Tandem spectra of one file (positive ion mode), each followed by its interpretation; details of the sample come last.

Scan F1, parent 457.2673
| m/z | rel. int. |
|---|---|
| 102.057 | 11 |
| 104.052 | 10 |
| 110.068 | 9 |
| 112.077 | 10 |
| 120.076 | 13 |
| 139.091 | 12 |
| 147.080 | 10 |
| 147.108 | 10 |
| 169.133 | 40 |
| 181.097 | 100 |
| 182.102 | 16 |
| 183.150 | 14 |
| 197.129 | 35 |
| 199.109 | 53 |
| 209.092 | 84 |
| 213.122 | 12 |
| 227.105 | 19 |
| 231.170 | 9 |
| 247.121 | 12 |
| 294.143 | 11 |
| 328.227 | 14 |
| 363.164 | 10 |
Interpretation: C21H37N4O7+; most likely C21H36N4O7 as [M+H]+. No structure assigned. A better scan would help confirm this. Confidence 0.89. Retention 179 s.
Peaks: 112.077 C6H10NO+ | 120.076 C3H10N3O2+ | 147.080 C10H11O+ | 169.133 C9H17N2O+ | 181.097 C9H13N2O2+ | 183.150 C10H19N2O+ | 197.129 C10H17N2O2+ | 199.109 C9H15N2O3+ | 209.092 C10H13N2O3+ | 227.105 C15H15O2+ | 231.170 C11H23N2O3+ | 294.143 C14H20N3O4+

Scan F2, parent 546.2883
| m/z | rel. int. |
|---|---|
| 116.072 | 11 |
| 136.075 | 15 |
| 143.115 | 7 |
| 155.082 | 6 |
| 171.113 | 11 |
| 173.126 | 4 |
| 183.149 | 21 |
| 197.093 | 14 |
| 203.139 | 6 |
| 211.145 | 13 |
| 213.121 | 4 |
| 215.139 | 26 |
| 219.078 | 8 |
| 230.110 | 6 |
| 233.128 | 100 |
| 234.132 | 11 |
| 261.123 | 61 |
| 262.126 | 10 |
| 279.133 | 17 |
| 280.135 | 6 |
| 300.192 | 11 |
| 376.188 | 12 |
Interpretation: Tentatively CC(N)C(=O)NC(C(=O)N1CCCC1C(=O)NC(Cc1ccc(O)cc1)C(=O)N1CCCC1C(=O)O)C(C)C or a related isomer (C27H39N5O7, [M+H]+). Likely class: Polypeptides. A better scan would help confirm this. Confidence 0.53. Retention 179 s.
Candidates for C27H39N5O7 [M+H]+, with the chance of each: CC(N)C(=O)NC(C(=O)N1CCCC1C(=O)NC(Cc1ccc(O)cc1)C(=O)N1CCCC1C(=O)O)C(C)C (0.53) | none of these (0.47)
Peaks: 116.072 C5H10NO2+ | 136.075 C8H10NO+ | 155.082 C7H11N2O2+ | 171.113 C8H15N2O2+ | 183.149 C10H19N2O+ | 197.093 C9H13N2O3+ | 203.139 C9H19N2O3+ | 211.145 C11H19N2O2+ | 213.121 C5H17N4O5+ | 215.139 C10H19N2O3+ | 233.128 C13H17N2O2+ | 261.123 C14H17N2O3+ | 279.133 C14H19N2O4+

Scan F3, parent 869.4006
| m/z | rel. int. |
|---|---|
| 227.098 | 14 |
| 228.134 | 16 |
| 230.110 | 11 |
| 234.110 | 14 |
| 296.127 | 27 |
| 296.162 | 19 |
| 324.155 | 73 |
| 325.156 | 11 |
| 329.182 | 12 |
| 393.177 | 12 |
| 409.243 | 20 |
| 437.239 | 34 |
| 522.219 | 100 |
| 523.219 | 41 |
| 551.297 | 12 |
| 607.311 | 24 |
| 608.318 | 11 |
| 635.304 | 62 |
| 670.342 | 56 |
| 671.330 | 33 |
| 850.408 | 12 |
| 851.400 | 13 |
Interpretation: Best ion formula, uncertain: C37H58N9O15+. The selected precursor is its M+1 isotope peak. Confidence 0.68. Retention 179 s.

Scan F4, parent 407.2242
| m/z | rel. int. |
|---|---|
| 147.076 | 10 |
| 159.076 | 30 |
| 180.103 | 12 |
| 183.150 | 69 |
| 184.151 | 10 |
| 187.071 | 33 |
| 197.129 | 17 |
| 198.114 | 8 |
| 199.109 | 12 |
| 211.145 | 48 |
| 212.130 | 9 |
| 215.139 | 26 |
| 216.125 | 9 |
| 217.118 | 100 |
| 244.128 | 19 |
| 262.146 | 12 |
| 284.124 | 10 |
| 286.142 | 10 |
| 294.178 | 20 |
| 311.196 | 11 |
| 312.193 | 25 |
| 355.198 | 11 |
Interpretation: Best ion formula, uncertain: C18H32N4NaO5+. Another ion of the same compound would help confirm this. Confidence 0.64. Retention 180 s.
Peaks: 147.076 C5H11N2O3+ | 180.103 C10H14NO2+ | 183.150 C10H19N2O+ | 262.146 C15H20NO3+ | 312.193 C15H26N3O4+ loss of C3H6NNaO

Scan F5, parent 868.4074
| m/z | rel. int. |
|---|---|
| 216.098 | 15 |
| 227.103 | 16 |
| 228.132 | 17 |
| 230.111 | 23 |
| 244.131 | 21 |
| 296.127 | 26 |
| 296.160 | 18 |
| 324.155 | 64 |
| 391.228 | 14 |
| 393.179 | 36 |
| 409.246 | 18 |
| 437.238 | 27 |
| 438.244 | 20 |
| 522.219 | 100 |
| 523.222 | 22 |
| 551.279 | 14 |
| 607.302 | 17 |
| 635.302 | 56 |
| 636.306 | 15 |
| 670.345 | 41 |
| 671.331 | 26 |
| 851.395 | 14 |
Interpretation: Best ion formula, uncertain: C37H58N9O15+. Confidence 0.79. Retention 180 s.

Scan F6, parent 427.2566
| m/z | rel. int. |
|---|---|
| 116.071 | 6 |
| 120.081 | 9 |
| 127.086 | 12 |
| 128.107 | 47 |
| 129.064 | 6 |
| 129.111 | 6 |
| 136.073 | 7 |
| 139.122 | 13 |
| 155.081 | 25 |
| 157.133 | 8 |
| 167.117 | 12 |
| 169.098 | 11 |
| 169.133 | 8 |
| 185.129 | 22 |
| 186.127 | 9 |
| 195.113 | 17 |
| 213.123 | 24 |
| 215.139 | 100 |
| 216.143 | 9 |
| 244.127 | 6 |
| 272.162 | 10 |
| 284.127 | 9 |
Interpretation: C20H35N4O6+; most likely C20H34N4O6 as [M+H]+. No structure assigned. A better scan would help confirm this. Confidence 0.75. Retention 180 s.
Peaks: 116.071 C5H10NO2+ | 120.081 C8H10N+ | 127.086 C6H11N2O+ | 128.107 C7H14NO+ | 139.122 C8H15N2+ | 155.081 C7H11N2O2+ | 157.133 C8H17N2O+ | 167.117 C9H15N2O+ | 169.098 C8H13N2O2+ | 169.133 C9H17N2O+ | 185.129 C9H17N2O2+ | 186.127 C13H16N+ | 195.113 C10H15N2O2+ | 213.123 C10H17N2O3+ | 215.139 C10H19N2O3+ | 244.127 C10H18N3O4+

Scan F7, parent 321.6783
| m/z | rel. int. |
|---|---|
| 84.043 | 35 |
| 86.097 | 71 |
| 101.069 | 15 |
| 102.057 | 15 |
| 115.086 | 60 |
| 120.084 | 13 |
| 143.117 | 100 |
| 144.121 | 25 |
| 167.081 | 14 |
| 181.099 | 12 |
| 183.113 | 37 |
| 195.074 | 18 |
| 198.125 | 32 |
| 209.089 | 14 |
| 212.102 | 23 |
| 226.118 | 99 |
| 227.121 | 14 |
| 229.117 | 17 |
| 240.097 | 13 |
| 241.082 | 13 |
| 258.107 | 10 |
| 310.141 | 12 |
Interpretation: By mass alone: 115.086 C5H11N2O+, 102.057 C4H8NO2+, 101.069 C4H9N2O+, 86.097 C5H12N+. No confident formula. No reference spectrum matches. Retention 182 s.

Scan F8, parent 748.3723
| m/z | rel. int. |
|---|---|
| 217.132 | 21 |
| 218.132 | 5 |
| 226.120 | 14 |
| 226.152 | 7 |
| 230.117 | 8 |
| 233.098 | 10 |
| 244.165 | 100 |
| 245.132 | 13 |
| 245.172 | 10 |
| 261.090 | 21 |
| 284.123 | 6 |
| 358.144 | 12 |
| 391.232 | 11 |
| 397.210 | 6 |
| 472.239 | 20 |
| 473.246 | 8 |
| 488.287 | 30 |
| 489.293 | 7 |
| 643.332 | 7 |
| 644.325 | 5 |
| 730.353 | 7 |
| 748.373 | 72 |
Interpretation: Tentatively CSCCC(NC(=O)C(N)CCC(=O)O)C(=O)N1CCCC1C(=O)NC(Cc1ccccc1)C(=O)N1CCCC1C(=O)NC(CCCCN)C(=O)O or a related isomer (C35H53N7O9S, [M+H]+). A better scan would help confirm this. Confidence 0.69. Retention 182 s.
Candidates for C35H53N7O9S [M+H]+, with the chance of each: CSCCC(NC(=O)C(N)CCC(=O)O)C(=O)N1CCCC1C(=O)NC(Cc1ccccc1)C(=O)N1CCCC1C(=O)NC(CCCCN)C(=O)O (0.69) | none of these (0.31)
Peaks: 218.132 C9H20N3OS+ | 244.165 C11H22N3O3+ | 730.353 C35H52N7O8S+ loss of H2O | 748.373 C35H54N7O9S+ (precursor)

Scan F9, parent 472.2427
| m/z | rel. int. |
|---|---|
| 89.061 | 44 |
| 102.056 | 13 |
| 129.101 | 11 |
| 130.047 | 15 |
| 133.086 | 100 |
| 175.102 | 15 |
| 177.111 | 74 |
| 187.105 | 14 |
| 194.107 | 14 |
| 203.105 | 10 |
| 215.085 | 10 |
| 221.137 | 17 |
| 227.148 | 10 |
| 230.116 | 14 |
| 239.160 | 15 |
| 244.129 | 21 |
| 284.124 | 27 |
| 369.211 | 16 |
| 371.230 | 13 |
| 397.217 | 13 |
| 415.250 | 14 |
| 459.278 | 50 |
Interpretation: By mass alone: 102.056 C4H8NO2+, 89.061 C4H9O2+. No confident formula. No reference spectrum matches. Retention 182 s.

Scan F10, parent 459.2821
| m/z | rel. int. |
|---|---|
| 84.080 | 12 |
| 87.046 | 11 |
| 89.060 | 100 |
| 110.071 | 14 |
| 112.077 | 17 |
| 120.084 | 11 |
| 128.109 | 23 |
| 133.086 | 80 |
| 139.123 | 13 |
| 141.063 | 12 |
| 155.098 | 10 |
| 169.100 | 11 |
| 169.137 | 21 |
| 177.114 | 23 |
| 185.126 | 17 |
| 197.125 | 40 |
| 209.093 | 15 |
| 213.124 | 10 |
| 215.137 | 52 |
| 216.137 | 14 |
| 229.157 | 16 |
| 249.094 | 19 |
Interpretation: By mass alone: 128.109 C7H14NO+, 89.060 C4H9O2+, 84.080 C5H10N+. No confident formula. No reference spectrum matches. Retention 183 s.

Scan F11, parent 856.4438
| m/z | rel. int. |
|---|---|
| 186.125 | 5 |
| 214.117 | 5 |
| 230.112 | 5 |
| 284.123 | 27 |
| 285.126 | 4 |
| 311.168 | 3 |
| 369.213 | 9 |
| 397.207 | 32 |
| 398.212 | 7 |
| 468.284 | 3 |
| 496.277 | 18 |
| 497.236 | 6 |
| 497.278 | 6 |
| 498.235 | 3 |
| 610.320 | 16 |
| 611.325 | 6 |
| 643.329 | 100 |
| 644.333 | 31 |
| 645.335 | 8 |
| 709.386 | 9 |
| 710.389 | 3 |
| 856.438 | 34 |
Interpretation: C37H62N9O14+; most likely C37H61N9O14 as [M+H]+. No structure assigned. Confidence 0.85. Retention 184 s.
Candidates for C37H61N9O14 [M+H]+, with the chance of each: CCC(C)C(NC(=O)C(CCC(=O)O)NC(=O)CNC(=O)C1CCCN1C(=O)C(NC(=O)C(N)CC(N)=O)C(C)C)C(=O)NC(C(=O)NC(CCC(=O)O)C(=O)O)C(C)C (in silico) (0.07) | CC(C)CC(NC(=O)C(CCC(=O)O)NC(=O)CNC(=O)C1CCCN1C(=O)C(NC(=O)C(N)CC(N)=O)C(C)C)C(=O)NC(C(=O)NC(CCC(=O)O)C(=O)O)C(C)C (in silico) (0.04) | none of these (0.89)

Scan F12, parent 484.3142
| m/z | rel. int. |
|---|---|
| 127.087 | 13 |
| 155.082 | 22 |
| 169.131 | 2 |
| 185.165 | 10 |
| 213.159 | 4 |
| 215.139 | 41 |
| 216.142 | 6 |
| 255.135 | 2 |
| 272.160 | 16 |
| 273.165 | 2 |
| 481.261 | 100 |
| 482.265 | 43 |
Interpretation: C23H42N5O6+; most likely C23H41N5O6 as [M+H]+. No structure assigned. Much of the strong signal is not assigned to this ion. Retention 184 s.

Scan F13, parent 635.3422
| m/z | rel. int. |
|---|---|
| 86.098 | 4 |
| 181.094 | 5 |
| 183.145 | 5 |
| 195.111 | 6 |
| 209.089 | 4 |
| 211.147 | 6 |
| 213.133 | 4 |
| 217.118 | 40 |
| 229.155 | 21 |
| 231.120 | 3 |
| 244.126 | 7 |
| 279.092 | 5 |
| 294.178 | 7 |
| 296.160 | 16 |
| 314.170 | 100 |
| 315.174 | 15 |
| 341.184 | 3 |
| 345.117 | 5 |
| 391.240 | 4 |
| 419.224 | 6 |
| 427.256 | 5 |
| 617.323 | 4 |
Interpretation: C30H47N6O9+; most likely C30H46N6O9 as [M+H]+. No structure assigned. Confidence 0.89. Retention 185 s.
Candidates for C30H46N6O9 [M+H]+, with the chance of each: CC(C)CC(NC(=O)C1CCCN1C(=O)C1CCC(=O)N1)C(=O)N1CCCC1C(=O)N1CCCC1C(=O)NC(C(=O)O)C(C)O (in silico) (0.13) | CCC(C)C(NC(=O)C1CCCN1C(=O)C1CCC(=O)N1)C(=O)N1CCCC1C(=O)N1CCCC1C(=O)NC(C(=O)O)C(C)O (in silico) (0.03) | none of these (0.84)
Peaks: 211.147 C16H19+ | 229.155 C11H21N2O3+ | 244.126 C5H18N5O6+ | 296.160 C14H22N3O4+

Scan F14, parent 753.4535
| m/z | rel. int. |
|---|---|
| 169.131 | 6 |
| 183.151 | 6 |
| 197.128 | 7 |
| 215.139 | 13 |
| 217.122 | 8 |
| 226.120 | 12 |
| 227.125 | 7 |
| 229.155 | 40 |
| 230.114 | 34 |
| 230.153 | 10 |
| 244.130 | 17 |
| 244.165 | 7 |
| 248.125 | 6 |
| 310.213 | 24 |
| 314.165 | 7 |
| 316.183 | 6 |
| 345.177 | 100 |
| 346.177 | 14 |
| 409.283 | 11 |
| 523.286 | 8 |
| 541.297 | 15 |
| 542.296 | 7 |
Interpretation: Best ion formula, uncertain: C35H61N8O10+. A better scan would help confirm this. Confidence 0.70. Retention 188 s.
Peaks: 183.151 C10H19N2O+ | 197.128 C10H17N2O2+ | 215.139 C10H19N2O3+ | 229.155 C11H21N2O3+ | 230.153 C15H20NO+ | 244.165 C11H22N3O3+

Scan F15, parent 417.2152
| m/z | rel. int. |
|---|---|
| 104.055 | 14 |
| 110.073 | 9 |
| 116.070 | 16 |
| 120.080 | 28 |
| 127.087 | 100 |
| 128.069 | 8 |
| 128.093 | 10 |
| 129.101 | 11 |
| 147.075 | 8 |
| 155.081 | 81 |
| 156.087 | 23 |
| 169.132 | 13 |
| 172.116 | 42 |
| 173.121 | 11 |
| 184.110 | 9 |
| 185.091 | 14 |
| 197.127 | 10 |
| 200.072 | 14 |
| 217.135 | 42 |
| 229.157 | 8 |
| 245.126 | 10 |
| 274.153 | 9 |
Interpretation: C21H29N4O5+; most likely C21H28N4O5 as [M+H]+. No structure assigned. A better scan would help confirm this. Confidence 0.86. Retention 189 s.
Candidates for C21H28N4O5 [M+H]+, with the chance of each: NCC(=O)N1CCCC1C(=O)NC(Cc1ccccc1)C(=O)N1CCCC1C(=O)O (in silico) (0.15) | none of these (0.85)
Peaks: 116.070 C5H10NO2+ | 120.080 C8H10N+ | 127.087 C6H11N2O+ | 129.101 C6H13N2O+ | 147.075 C5H11N2O3+ | 155.081 C7H11N2O2+ | 169.132 C9H17N2O+ | 185.091 C8H13N2O3+ | 200.072 C12H10NO2+ | 217.135 C13H17N2O+ | 274.153 C15H20N3O2+

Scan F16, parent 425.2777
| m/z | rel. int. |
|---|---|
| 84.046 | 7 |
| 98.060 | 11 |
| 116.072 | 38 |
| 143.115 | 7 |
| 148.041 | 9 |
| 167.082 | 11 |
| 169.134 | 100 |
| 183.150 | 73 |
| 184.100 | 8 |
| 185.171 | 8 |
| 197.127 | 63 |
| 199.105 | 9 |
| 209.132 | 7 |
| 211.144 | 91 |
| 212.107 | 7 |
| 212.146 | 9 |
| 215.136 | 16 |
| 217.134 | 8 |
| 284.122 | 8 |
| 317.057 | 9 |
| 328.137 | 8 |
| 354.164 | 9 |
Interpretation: C21H37N4O5+; most likely C21H36N4O5 as [M+H]+. No structure assigned. A better scan would help confirm this. Confidence 0.88. Retention 189 s.
Candidates for C21H36N4O5 [M+H]+, with the chance of each: CC(C)CC(N)C(=O)N1CCCC1C(=O)NC(C(=O)N1CCCC1C(=O)O)C(C)C (in silico) (0.12) | CCC(C)C(N)C(=O)N1CCCC1C(=O)NC(C(=O)N1CCCC1C(=O)O)C(C)C (in silico) (0.04) | none of these (0.84)
Peaks: 84.046 C4H6NO+ | 98.060 C5H8NO+ | 116.072 C5H10NO2+ | 167.082 C8H11N2O2+ | 169.134 C9H17N2O+ | 183.150 C10H19N2O+ | 197.127 C10H17N2O2+ | 199.105 C4H15N4O5+ | 209.132 C16H17+ | 211.144 C11H19N2O2+ | 212.107 C14H14NO+ | 215.136 C10H19N2O3+ | 217.134 C13H17N2O+ | 284.122 C12H18N3O5+

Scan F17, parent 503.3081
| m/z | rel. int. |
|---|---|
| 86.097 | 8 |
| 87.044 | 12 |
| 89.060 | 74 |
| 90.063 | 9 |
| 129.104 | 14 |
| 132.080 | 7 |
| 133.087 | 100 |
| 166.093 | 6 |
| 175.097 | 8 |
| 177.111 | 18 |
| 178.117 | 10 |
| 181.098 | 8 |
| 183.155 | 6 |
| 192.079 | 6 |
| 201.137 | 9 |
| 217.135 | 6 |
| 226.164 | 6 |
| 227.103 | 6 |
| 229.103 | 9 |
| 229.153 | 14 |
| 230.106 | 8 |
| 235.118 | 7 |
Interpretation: [M+H]+ of C22H46O12, probably undecaethylene glycol, OCCOCCOCCOCCOCCOCCOCCOCCOCCOCCOCCO. Confidence 0.83. Retention 190 s.
Candidates for C22H46O12 [M+H]+, with the chance of each: undecaethylene glycol, OCCOCCOCCOCCOCCOCCOCCOCCOCCOCCOCCO (0.83) | none of these (0.17)
Peaks: 87.044 C4H7O2+ | 89.060 C4H9O2+ | 133.087 C6H13O3+ | 175.097 C8H15O4+ | 177.111 C8H17O4+ | 229.103 C18H13+ | 235.118 C10H19O6+

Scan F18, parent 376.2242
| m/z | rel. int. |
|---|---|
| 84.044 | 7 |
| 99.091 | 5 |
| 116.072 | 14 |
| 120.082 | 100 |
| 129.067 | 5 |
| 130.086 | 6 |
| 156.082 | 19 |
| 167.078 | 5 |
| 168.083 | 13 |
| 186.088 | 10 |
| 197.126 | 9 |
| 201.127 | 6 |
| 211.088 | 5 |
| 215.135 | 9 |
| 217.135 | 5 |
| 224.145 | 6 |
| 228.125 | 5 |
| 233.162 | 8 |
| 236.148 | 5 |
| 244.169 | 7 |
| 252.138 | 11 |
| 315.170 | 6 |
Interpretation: C20H30N3O4+; most likely C20H29N3O4 as [M+H]+. No structure assigned. A better scan would help confirm this. Confidence 0.71. Retention 190 s.
Candidates for C20H29N3O4 [M+H]+, with the chance of each: Leu-Phe-Pro, CC(C)CC(N)C(=O)NC(Cc1ccccc1)C(=O)N1CCCC1C(=O)O (0.16) | Phe-Ile-Pro, CCC(C)C(NC(=O)C(N)Cc1ccccc1)C(=O)N1CCCC1C(=O)O (0.08) | Ile-Phe-Pro, CCC(C)C(N)C(=O)NC(Cc1ccccc1)C(=O)N1CCCC1C(=O)O (0.08) | Phe-Leu-Pro, CC(C)CC(NC(=O)C(N)Cc1ccccc1)C(=O)N1CCCC1C(=O)O (0.07) | none of these (0.61)
Peaks: 84.044 C4H6NO+ | 99.091 C5H11N2+ | 116.072 C5H10NO2+ | 120.082 C8H10N+ | 129.067 C5H9N2O2+ | 130.086 C6H12NO2+ | 156.082 C11H10N+ | 186.088 C7H12N3O3+ | 197.126 C10H17N2O2+ | 201.127 C14H17O+ | 217.135 C13H17N2O+ | 224.145 C16H18N+ | 244.169 C16H22NO+ | 252.138 C17H18NO+ | 315.170 C18H23N2O3+ loss of C2H7NO

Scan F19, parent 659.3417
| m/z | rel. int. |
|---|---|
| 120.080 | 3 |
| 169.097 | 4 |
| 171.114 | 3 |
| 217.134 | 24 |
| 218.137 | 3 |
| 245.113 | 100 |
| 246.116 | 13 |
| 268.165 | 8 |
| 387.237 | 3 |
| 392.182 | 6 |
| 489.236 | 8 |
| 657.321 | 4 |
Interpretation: Likely CC(NC(=O)C(N)C(C)C)C(=O)N1CCCC1C(=O)NC(Cc1ccccc1)C(=O)N1CCCC1C(=O)NC(CCC(=O)O)C(=O)O or a close isomer (C32H46N6O9, [M+H]+). Confidence 0.80. Retention 191 s.
Candidates for C32H46N6O9 [M+H]+, with the chance of each: CC(NC(=O)C(N)C(C)C)C(=O)N1CCCC1C(=O)NC(Cc1ccccc1)C(=O)N1CCCC1C(=O)NC(CCC(=O)O)C(=O)O (0.80) | none of these (0.20)
Peaks: 217.134 C13H17N2O+ | 268.165 C13H22N3O3+

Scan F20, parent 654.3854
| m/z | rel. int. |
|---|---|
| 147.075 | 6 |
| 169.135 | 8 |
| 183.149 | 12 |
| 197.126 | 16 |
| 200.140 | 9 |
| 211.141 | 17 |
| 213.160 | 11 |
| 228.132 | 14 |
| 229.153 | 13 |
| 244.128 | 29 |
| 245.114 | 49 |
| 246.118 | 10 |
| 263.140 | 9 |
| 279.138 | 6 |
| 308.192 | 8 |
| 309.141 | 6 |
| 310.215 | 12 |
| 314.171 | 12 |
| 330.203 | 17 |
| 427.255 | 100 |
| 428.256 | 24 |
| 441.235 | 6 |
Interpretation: Best ion formula, uncertain: C31H53N6O9+. The selected precursor is its M+1 isotope peak. Confidence 0.61. Retention 191 s.

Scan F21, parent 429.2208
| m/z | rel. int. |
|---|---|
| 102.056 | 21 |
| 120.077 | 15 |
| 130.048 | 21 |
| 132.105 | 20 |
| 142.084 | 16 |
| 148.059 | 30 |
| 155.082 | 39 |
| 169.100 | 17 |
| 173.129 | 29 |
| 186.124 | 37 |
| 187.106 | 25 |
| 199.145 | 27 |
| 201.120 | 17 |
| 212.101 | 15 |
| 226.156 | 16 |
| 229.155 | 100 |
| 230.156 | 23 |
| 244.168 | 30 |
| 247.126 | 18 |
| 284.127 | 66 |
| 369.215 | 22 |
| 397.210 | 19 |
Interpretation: By mass alone: 102.056 C4H8NO2+. No confident formula. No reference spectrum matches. Retention 192 s.

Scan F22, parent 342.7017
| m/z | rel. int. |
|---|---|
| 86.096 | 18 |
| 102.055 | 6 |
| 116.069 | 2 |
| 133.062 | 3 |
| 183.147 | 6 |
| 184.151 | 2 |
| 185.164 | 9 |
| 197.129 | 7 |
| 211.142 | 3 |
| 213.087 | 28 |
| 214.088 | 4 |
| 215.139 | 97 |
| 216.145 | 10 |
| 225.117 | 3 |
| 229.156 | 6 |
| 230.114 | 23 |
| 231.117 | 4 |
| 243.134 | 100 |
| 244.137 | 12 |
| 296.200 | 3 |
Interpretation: By mass alone: 102.055 C4H8NO2+, 86.096 C5H12N+. No confident formula. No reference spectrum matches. Retention 193 s.

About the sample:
Mass spectrometer: maXis
Sample metadata: time: 24 h; setting: bioreactor; treatment: Chenodeoxycholic acid
Data set: Bile Acid Bioreactor Samples
Accession: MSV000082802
